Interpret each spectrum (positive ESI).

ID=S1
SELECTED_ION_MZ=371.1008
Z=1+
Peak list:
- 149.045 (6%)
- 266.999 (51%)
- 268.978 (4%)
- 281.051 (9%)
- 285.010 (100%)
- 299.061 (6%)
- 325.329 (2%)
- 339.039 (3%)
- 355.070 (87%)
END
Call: Likely siloxane background ion. A better scan would help confirm this. Eluted at 11.1 min.

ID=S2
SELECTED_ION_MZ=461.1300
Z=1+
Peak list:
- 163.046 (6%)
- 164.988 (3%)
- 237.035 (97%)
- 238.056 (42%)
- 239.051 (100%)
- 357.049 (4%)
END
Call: Candidate ion formulas, none certain: C20H21N4O9+ 0.32. Eluted at 12.1 min.

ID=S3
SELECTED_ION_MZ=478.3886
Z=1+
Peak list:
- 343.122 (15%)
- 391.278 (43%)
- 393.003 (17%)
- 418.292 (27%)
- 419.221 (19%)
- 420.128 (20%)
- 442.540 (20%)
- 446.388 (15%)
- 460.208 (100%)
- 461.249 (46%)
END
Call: Tentative composition C29H52NO4+. Much of the strong signal is not assigned to this ion. Eluted at 11.3 min.

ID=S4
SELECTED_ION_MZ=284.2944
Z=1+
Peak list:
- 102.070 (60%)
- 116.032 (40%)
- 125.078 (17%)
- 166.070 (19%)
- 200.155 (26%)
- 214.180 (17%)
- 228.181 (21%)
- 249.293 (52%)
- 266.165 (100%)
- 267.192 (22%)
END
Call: Tentative composition C18H38NO+. Much of the strong signal is not assigned to this ion. Eluted at 11.3 min.

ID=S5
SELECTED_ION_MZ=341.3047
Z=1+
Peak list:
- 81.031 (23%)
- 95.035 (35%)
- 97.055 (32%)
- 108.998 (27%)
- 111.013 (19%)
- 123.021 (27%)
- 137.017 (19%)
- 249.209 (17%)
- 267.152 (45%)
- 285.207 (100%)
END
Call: Composition C21H41O3+; not identified further. A better scan would help confirm this. Much of the strong signal is not assigned to this ion. Eluted at 11.7 min.

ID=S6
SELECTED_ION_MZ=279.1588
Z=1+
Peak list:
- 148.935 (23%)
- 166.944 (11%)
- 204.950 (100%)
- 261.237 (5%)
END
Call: Composition C16H23O4+; not identified further. A better scan would help confirm this. Much of the strong signal is not assigned to this ion. Eluted at 11.5 min.

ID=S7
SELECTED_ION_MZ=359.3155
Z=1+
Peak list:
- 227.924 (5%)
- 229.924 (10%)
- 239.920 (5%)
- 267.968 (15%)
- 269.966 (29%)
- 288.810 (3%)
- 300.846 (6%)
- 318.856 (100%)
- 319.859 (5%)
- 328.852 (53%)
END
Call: Tentative composition C21H43O4+. A better scan would help confirm this. Much of the strong signal is not assigned to this ion. Eluted at 11.7 min.

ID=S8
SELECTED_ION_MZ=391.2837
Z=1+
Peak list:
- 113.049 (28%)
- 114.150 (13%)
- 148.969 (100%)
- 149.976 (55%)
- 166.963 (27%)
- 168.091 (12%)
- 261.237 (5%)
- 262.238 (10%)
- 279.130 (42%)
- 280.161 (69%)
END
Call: Tentative composition C24H39O4+. A better scan would help confirm this. Much of the strong signal is not assigned to this ion. Eluted at 11.6 min.

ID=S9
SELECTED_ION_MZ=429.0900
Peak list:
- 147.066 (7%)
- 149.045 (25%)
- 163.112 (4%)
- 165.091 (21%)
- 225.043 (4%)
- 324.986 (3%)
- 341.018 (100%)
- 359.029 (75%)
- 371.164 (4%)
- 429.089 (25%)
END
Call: Likely siloxane background ion. Eluted at 12.6 min.

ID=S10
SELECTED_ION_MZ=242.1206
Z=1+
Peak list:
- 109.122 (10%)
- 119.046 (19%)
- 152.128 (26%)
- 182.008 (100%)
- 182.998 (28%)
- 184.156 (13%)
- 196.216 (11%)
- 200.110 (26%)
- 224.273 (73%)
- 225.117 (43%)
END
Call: Tentative composition C12H20NO2S+. A better scan would help confirm this. Much of the strong signal is not assigned to this ion. Eluted at 12.6 min.

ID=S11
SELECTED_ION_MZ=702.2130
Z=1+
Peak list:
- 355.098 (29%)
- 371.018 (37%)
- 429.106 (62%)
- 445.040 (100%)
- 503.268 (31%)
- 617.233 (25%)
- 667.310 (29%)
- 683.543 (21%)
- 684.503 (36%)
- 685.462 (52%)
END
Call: Likely siloxane background ion. A better scan would help confirm this. Eluted at 11.9 min.

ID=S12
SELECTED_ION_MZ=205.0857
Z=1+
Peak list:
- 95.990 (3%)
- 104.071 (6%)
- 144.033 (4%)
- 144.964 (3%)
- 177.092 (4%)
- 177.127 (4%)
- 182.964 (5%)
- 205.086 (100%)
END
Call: Tentative composition C12H13O3+. A better scan would help confirm this. Eluted at 12.2 min.

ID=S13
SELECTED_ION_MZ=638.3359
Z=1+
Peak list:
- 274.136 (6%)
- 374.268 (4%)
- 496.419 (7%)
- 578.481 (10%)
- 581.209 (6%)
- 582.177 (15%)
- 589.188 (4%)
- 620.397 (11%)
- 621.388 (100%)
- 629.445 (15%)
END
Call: Tentative composition C33H54NO7P2+. Another ion of the same compound would help confirm this. Much of the strong signal is not assigned to this ion. Eluted at 12.2 min.

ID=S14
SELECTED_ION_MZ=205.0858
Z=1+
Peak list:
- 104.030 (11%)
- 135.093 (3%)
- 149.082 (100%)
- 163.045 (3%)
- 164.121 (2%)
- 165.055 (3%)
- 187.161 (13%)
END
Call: Tentative composition C12H13O3+. A better scan would help confirm this. Much of the strong signal is not assigned to this ion. Eluted at 11.5 min.

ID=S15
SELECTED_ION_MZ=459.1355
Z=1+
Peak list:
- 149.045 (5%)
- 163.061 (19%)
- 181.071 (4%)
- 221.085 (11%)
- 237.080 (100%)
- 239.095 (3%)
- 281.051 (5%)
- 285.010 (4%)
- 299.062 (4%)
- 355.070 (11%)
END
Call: Candidate ion formulas, none certain: C20H24N2NaO9+ 0.10. Eluted at 12.1 min.

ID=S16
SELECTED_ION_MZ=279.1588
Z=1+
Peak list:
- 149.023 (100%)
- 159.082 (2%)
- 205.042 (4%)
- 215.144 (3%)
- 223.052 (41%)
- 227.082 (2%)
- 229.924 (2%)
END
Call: Tentatively Dibutyl phthalate, CCCCOC(=O)c1ccccc1C(=O)OCCCC or a related isomer (C16H22O4, [M+H]+). Class: Benzene and substituted derivatives. Eluted at 12.1 min.
Chance of each structure for C16H22O4 [M+H]+: Dibutyl phthalate, CCCCOC(=O)c1ccccc1C(=O)OCCCC (0.52); Diisobutyl phthalate, CC(C)COC(=O)c1ccccc1C(=O)OCC(C)C (0.09); Octyl hydrogen phthalate, CCCCCCCCOC(=O)c1ccccc1C(=O)O (0.04); something else (0.35)
Assigned peaks: m/z 149.023 C8H5O3+ (loss of C8H18O)

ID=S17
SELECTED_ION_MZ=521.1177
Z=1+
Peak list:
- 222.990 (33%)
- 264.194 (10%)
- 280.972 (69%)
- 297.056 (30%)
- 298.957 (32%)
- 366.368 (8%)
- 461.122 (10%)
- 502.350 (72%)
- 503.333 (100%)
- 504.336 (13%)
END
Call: Likely siloxane background ion. A better scan would help confirm this. Eluted at 12.3 min.

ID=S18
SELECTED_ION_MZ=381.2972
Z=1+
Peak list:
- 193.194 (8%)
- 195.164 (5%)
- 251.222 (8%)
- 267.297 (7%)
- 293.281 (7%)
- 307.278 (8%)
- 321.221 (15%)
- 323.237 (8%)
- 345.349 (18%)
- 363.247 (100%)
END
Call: Tentative composition C21H42NaO4+. Another ion of the same compound would help confirm this. Much of the strong signal is not assigned to this ion. Eluted at 11.7 min.

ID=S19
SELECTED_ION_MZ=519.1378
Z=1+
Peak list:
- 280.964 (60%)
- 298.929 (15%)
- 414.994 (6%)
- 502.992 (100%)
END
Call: Likely siloxane background ion. A better scan would help confirm this. Eluted at 11.2 min.

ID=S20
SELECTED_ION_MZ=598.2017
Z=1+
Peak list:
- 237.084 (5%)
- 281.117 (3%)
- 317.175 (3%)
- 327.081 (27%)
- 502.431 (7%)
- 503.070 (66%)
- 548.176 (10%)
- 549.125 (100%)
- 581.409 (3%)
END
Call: Likely siloxane background ion. A better scan would help confirm this. Eluted at 12.3 min.

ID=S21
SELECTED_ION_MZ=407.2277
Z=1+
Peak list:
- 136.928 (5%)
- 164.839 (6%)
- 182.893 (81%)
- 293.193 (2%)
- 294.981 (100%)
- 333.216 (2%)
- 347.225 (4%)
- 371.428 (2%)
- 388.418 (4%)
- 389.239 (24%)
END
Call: Tentative composition C20H39O4S2+. A better scan would help confirm this. Much of the strong signal is not assigned to this ion. Eluted at 11.3 min.

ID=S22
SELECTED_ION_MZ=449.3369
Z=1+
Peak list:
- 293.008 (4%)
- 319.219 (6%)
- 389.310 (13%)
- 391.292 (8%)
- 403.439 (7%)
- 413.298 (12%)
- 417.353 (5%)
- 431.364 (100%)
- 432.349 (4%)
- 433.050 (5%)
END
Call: Tentative composition C26H45N2O4+. A better scan would help confirm this. Much of the strong signal is not assigned to this ion. Eluted at 11.6 min.

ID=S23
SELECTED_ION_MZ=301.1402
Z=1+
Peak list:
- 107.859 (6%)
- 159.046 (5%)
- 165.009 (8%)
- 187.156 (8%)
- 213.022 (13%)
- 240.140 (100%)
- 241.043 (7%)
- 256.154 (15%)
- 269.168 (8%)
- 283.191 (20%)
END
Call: Composition C16H22NaO4+; not identified further. A better scan would help confirm this. Much of the strong signal is not assigned to this ion. Eluted at 12.2 min.

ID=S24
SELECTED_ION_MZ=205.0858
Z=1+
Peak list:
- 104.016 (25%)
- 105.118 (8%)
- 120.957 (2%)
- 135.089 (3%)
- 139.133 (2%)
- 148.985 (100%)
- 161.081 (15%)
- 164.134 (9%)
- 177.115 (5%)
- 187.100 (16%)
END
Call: Tentative composition C12H13O3+. A better scan would help confirm this. Much of the strong signal is not assigned to this ion. Eluted at 12.6 min.

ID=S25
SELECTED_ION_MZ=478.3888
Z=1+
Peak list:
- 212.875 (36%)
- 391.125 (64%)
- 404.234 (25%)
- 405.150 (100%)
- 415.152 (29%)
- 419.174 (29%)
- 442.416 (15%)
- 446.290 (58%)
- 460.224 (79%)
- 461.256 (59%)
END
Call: Tentative composition C29H52NO4+. Much of the strong signal is not assigned to this ion. Eluted at 11.7 min.

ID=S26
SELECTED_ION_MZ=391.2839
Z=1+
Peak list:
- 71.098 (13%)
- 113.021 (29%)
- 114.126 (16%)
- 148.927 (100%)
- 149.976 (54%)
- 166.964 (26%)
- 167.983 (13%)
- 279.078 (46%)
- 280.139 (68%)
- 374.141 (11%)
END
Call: Tentative composition C24H39O4+. A better scan would help confirm this. Much of the strong signal is not assigned to this ion. Eluted at 12.5 min.

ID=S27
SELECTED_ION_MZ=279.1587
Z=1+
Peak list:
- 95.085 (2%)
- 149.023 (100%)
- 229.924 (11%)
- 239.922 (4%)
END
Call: Likely formula C16H22O4 ([M+H]+, ion C16H23O4+). Class: Benzene and substituted derivatives. Eluted at 11.2 min.
Chance of each structure for C16H22O4 [M+H]+: Dibutyl phthalate, CCCCOC(=O)c1ccccc1C(=O)OCCCC (0.30); Diisobutyl phthalate, CC(C)COC(=O)c1ccccc1C(=O)OCC(C)C (0.08); MEHP, CCCCC(CC)COC(=O)c1ccccc1C(=O)O (0.05); Octyl hydrogen phthalate, CCCCCCCCOC(=O)c1ccccc1C(=O)O (0.05); something else (0.52)
Assigned peaks: m/z 149.023 C8H5O3+ (loss of C8H18O)

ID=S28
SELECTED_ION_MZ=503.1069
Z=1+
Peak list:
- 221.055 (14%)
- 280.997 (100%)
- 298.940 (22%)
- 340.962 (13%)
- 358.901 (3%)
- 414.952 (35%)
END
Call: Tentative composition C19H22Cl2N8NaO3+. A better scan would help confirm this. Eluted at 11.1 min.

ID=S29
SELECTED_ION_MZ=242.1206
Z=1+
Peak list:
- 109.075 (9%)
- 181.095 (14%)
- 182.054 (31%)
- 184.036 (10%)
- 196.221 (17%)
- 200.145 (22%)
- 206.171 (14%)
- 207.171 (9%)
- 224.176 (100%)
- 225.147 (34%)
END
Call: Tentative composition C12H20NO2S+. A better scan would help confirm this. Much of the strong signal is not assigned to this ion. Eluted at 11.4 min.

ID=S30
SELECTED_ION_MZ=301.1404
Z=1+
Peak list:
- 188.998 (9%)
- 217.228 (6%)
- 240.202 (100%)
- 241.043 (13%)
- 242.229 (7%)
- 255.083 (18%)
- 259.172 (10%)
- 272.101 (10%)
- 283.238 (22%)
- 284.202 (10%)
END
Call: Composition C16H22NaO4+; not identified further. A better scan would help confirm this. Much of the strong signal is not assigned to this ion. Eluted at 11.8 min.

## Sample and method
Organism: Homo sapiens
Instrument: LTQ Velos ETD
Material: blood plasma
Method: LC-MS/MS lipidomics, positive mode
Clinical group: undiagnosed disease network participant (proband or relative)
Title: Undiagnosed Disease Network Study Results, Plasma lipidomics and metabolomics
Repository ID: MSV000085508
